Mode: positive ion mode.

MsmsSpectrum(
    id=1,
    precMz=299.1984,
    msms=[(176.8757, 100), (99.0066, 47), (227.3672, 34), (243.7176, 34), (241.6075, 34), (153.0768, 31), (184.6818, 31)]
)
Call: Ion formula C15H32KO3+; adduct and structure open. This ion alone may not settle the call. Much of the strong signal is not assigned to this ion. Elutes at 8.0 min. CE 35.

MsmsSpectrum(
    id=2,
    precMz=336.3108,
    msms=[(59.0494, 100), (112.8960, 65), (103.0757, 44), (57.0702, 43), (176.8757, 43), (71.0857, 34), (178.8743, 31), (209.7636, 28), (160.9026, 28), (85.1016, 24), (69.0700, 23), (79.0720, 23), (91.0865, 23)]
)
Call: Ion formula probably C18H42NO4+. Elutes at 8.2 min. CE 35.
Peak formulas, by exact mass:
  m/z 57.0702 C4H9+
  m/z 59.0494 C3H7O+
  m/z 69.0700 C5H9+
  m/z 71.0857 C5H11+
  m/z 85.1016 C6H13+
  m/z 103.0757 C5H11O2+
Candidates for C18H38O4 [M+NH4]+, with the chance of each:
  53% 1-[2-[2-(2-methoxyethoxy)ethoxy]ethoxy]undecane, CCCCCCCCCCCOCCOCCOCCOC
  47% not listed

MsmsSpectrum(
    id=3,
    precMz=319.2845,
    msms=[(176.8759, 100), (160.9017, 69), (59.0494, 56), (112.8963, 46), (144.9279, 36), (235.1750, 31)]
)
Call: Ion formula probably C18H39O4+. This ion alone may not settle the call. Much of the strong signal is not assigned to this ion. Elutes at 8.1 min. CE 35.

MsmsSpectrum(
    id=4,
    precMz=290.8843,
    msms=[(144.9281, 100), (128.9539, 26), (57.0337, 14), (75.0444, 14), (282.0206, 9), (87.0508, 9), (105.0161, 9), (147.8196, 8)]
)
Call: Likely inorganic or metal-containing ion. A better scan would help confirm this. The spectrum may be mixed. Elutes at 7.6 min. CE 35.

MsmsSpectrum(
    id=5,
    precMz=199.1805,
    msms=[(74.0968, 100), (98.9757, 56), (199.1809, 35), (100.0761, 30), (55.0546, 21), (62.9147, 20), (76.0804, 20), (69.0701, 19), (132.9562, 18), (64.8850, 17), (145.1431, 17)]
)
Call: Ion formula C11H23N2O+; adduct and structure open. A better scan would help confirm this. The spectrum may be mixed. Elutes at 8.2 min. CE 35.
Peak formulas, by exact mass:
  m/z 55.0546 C4H7+ (loss of C7H16N2O)
  m/z 69.0701 C5H9+ (loss of C6H14N2O)
  m/z 74.0968 C4H12N+ (loss of C7H11NO)
  m/z 100.0761 C5H10NO+ (loss of C6H13N)
  m/z 199.1809 C11H23N2O+ (precursor)
Candidates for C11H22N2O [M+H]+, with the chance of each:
  22% 3-cyclohexyl-1,1-diethylurea, CCN(CC)C(=O)NC1CCCCC1
  78% not listed

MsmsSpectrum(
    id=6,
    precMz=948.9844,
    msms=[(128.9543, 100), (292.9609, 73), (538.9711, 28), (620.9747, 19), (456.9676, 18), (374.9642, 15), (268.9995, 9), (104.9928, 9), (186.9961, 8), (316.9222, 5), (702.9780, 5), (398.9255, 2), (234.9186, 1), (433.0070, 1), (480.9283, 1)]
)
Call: Probably not a sample metabolite as such: salt cluster ion, C18H29N2O25Na12+. Elutes at 7.5 min. CE 35.

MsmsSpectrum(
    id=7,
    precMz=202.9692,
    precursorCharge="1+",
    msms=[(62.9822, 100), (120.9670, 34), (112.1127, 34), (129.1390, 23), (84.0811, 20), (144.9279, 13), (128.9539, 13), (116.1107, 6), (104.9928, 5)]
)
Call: Probably not a sample metabolite as such: salt cluster ion, C4H6O4Na2K+. Elutes at 7.5 min. CE 35.

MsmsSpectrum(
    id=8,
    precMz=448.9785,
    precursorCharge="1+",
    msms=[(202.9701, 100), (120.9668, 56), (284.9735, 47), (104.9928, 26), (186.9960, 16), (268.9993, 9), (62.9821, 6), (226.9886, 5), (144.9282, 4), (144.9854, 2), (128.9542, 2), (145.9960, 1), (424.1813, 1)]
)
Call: Likely inorganic or metal-containing ion. Elutes at 7.5 min. CE 35.

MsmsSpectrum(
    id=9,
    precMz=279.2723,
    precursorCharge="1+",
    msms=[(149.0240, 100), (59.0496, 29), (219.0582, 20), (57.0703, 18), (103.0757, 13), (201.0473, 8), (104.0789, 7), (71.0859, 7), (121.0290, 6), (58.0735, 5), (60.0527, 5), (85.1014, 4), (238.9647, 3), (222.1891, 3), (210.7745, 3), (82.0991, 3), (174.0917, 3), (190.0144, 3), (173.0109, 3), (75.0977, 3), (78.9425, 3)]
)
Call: Ion formula C15H36NO3+; adduct and structure open. The selected precursor is its M+1 isotope peak. The spectrum may be mixed. Elutes at 7.9 min. CE 35.

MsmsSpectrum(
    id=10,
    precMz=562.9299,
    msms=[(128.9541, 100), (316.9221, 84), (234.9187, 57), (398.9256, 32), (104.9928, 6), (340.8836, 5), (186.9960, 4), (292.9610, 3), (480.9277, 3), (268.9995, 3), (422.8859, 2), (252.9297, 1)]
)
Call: Likely inorganic or metal-containing ion. Elutes at 7.3 min. CE 35.

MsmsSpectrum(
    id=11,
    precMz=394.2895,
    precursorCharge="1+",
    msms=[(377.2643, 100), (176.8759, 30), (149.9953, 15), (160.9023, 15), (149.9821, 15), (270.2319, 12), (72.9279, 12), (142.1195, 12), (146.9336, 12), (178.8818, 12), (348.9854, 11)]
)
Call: Ion formula probably C21H37N4O3+. The selected precursor is its M+1 isotope peak. Elutes at 8.0 min. CE 35.

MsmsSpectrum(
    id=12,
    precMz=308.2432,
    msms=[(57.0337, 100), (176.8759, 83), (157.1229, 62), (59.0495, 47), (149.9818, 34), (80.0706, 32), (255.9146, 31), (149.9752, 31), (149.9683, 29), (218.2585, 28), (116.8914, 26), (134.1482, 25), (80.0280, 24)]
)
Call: Ion formula probably C15H34NO5+. This ion alone may not settle the call. Elutes at 8.2 min. CE 35.

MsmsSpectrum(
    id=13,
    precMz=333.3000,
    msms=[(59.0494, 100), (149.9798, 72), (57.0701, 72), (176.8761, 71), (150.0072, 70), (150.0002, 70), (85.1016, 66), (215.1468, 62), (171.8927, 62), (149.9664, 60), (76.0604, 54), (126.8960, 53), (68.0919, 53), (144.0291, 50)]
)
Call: Ion formula probably C19H41O4+. Much of the strong signal is not assigned to this ion. Elutes at 8.3 min. CE 35.

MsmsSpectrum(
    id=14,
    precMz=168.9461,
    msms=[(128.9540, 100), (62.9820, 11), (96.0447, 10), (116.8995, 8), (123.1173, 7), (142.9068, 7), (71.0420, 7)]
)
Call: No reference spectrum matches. No confident formula. Elutes at 7.6 min. CE 35.

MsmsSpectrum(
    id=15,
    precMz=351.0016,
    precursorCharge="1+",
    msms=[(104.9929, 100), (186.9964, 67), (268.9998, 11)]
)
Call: Probably not a sample metabolite as such: salt cluster ion, C8H12O8Na5+. Elutes at 7.4 min. CE 35.

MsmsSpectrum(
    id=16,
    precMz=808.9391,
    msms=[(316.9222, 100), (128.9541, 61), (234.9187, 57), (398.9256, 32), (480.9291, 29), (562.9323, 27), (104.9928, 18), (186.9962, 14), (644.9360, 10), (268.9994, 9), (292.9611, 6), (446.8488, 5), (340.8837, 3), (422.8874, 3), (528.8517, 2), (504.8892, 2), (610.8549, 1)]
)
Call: Probably not a sample metabolite as such: salt cluster ion, C16H27O20PNa7K2+. Elutes at 7.3 min. CE 35.

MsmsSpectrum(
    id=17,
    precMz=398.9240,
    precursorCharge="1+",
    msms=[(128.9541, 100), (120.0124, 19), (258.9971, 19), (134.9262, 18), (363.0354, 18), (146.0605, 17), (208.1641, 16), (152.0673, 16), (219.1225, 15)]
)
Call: Likely inorganic or metal-containing ion. A better scan would help confirm this. Elutes at 7.6 min. CE 35.

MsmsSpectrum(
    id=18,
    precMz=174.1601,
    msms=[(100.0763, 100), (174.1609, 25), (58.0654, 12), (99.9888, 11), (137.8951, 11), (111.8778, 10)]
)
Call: C8H20N3O+; most likely C8H19N3O as [M+H]+. No structure assigned. Elutes at 7.9 min. CE 35.
Peak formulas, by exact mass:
  m/z 58.0654 C3H8N+ (loss of C5H12N2O)
  m/z 100.0763 C5H10NO+ (loss of C3H10N2)
  m/z 174.1609 C8H20N3O+ (precursor)
Candidates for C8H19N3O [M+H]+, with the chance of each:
  41% N-[3-(3-aminopropylamino)propyl]acetamide, CC(=O)NCCCNCCCN
  4% 4-(3-aminopropylamino)-N-methylbutanamide, CNC(=O)CCCNCCCN
  3% N-[2-[2-aminoethyl(methyl)amino]ethyl]-N-methylacetamide, CC(=O)N(C)CCN(C)CCN
  52% not listed

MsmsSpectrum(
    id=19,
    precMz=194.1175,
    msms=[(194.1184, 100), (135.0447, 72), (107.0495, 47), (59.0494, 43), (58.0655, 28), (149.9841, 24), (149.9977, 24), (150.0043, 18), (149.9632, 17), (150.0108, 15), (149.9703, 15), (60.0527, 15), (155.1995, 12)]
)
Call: Ion formula C11H16NO2+; adduct and structure open. A better scan would help confirm this. Elutes at 7.9 min. CE 35.
Peak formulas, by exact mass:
  m/z 58.0655 C3H8N+ (loss of C8H8O2)
  m/z 59.0494 C3H7O+ (loss of C8H9NO)
  m/z 107.0495 C7H7O+ (loss of C4H9NO)
  m/z 135.0447 C8H7O2+ (loss of C3H9N)
  m/z 194.1184 C11H16NO2+ (precursor)
Candidates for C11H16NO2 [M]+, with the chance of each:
  27% (4-carboxyphenyl)methyl-trimethylazanium, C[N+](C)(C)Cc1ccc(C(=O)O)cc1
  73% not listed

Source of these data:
Sample origin: Vibrio cholerae
Mass spectrometer: Thermo Fusion Orbitrap
Method: hilic pos
Material: bacterial cells
Strain: N16961 background
Run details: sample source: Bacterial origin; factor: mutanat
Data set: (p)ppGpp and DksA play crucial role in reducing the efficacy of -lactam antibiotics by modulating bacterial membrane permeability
